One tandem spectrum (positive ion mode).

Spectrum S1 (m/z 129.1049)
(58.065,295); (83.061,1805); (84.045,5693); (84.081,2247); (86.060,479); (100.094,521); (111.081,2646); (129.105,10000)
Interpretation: No confident match or formula. The spectrum may be mixed. Observed at 6.1 min. Collision energy 40.

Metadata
Acquired on: Thermo Q Exactive HF-X Orbitrap
Study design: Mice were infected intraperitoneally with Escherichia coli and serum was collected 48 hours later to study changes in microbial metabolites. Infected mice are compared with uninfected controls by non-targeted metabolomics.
Method: positive ion data-dependent MS/MS
Run type: pooled QC
Sample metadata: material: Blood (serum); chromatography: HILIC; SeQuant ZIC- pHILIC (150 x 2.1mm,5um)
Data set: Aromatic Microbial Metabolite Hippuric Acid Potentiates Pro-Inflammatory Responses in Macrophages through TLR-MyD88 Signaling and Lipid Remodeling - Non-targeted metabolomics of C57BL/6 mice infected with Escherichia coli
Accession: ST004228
